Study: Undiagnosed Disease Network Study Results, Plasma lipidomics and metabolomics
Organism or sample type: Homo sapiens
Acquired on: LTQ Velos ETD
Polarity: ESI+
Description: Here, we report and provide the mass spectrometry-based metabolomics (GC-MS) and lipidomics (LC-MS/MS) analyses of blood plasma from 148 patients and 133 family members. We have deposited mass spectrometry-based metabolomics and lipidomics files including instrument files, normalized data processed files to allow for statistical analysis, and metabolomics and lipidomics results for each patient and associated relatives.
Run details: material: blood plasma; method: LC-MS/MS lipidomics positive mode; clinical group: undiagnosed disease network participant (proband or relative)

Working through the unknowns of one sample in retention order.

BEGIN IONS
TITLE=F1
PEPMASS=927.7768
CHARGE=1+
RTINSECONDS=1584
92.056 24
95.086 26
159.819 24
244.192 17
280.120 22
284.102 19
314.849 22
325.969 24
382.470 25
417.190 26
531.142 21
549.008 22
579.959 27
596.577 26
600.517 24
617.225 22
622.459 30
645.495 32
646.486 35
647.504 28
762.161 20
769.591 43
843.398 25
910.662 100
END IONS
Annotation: Best ion formula, uncertain: C57H103N2O7+. This ion alone may not settle the call.

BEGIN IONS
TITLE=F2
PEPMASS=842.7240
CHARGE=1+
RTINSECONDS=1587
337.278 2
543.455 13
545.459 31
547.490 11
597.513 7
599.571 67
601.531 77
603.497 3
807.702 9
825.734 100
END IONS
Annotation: Composition C53H96NO6+; not identified further.

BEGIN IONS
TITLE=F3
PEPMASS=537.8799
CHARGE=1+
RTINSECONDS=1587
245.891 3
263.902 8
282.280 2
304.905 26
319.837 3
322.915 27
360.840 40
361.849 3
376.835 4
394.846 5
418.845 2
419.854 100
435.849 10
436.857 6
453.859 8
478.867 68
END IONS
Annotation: Likely inorganic or metal-containing ion. Estimated probability 0.80.

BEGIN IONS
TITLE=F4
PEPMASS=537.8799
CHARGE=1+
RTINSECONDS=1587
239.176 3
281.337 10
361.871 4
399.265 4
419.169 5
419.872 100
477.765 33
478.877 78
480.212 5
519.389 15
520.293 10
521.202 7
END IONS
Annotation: Likely inorganic or metal-containing ion. Estimated probability 0.80.

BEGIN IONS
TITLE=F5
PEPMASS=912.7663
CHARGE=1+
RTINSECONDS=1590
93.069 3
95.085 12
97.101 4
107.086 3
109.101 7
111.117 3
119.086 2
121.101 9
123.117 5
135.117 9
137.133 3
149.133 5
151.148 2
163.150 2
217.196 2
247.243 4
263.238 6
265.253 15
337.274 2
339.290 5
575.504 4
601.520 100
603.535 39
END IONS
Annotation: Best ion formula, uncertain: C57H102NO7+.

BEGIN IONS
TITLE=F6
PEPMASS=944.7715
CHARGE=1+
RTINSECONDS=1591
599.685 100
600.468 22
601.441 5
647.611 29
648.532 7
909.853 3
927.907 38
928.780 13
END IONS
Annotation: Best ion formula, uncertain: C61H102NO6+. Much of the strong signal is not assigned to this ion.

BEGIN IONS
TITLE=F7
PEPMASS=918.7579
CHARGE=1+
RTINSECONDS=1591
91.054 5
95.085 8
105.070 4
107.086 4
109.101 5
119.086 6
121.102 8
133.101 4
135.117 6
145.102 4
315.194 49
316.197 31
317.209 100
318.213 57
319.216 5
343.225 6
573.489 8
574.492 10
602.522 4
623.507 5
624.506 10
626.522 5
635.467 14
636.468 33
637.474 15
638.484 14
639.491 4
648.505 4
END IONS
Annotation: Fragments: 635.467 C41H63O5+, 573.489 C37H65O4+, 121.102 C9H13+, 95.085 C7H11+. Best ion formula, uncertain: C59H100NO6+.

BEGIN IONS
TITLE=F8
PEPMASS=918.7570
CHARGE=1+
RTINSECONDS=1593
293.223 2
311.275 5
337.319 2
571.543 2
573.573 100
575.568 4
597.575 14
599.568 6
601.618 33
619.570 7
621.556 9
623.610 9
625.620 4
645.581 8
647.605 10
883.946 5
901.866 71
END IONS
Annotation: Best ion formula, uncertain: C59H100NO6+.

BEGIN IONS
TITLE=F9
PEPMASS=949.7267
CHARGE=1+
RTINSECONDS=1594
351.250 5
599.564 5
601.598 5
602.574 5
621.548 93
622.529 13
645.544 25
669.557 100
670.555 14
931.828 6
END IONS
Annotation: Best ion formula, uncertain: C61H98NaO6+.

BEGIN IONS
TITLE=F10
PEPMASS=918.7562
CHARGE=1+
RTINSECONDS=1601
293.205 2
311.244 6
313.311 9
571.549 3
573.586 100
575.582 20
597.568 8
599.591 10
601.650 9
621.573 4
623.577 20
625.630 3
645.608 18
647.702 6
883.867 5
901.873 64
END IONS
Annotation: Fragment formulas: 623.577 C43H75O2+, 313.311 C20H41O2+. Best ion formula, uncertain: C59H100NO6+. Class: Glycerolipids. Estimated probability 0.86.

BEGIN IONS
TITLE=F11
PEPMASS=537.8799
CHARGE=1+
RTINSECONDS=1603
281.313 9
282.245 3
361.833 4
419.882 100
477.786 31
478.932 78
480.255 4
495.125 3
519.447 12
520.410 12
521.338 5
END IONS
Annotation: Likely inorganic or metal-containing ion. This scan alone may not settle the call. Estimated probability 0.71.

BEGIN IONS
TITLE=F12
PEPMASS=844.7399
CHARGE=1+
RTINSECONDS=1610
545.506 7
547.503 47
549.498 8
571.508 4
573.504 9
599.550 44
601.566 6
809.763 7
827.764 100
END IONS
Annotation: Best ion formula, uncertain: C53H98NO6+. This scan alone may not settle the call. Much of the strong signal is not assigned to this ion.

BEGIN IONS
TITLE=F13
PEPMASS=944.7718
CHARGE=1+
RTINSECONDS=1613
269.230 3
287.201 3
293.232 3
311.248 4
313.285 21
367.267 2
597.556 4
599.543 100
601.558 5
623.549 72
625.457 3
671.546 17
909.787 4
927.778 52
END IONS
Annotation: Main product ions: 601.558 C40H73O3+, 599.543 C40H71O3+. Best ion formula, uncertain: C61H102NO6+. Estimated probability 0.70.

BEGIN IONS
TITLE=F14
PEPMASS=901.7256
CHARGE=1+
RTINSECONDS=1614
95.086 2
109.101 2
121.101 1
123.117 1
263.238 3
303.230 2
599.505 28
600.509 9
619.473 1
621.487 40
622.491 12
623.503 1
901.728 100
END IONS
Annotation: Best ion formula, uncertain: C57H98NaO6+.

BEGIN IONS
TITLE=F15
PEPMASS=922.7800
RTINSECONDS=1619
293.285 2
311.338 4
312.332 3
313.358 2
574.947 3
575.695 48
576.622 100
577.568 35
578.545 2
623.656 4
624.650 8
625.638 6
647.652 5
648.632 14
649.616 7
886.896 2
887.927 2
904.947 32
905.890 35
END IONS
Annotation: Best ion formula, uncertain: C59H104NO6+.

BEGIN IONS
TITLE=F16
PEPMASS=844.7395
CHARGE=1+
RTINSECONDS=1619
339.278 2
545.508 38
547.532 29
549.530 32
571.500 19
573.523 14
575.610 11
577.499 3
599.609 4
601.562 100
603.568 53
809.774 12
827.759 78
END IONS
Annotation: Assigned ions: 575.610 C40H79O+, 573.523 C38H69O3+. Best ion formula, uncertain: C53H98NO6+. Estimated probability 0.73.

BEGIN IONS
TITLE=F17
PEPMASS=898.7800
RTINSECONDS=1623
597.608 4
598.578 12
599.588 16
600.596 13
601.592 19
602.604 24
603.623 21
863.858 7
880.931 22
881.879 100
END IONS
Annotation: Best ion formula, uncertain: C57H104NO6+. This scan alone may not settle the call. Much of the strong signal is not assigned to this ion.

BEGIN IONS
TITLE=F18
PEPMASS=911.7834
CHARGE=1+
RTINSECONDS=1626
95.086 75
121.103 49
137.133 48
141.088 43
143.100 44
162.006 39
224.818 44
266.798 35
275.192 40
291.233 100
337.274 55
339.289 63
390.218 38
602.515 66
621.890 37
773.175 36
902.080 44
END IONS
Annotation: Best ion formula, uncertain: C57H103N2O6+. This ion alone may not settle the call. Estimated probability 0.87.

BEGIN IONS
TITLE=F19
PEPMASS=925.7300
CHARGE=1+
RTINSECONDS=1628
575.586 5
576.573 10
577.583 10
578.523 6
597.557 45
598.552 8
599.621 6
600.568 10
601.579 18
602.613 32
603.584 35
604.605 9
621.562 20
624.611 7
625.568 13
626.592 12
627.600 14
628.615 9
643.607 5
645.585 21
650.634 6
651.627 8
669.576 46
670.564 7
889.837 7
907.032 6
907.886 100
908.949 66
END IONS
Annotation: Composition C59H98NaO6+; not identified further. This scan alone may not settle the call.
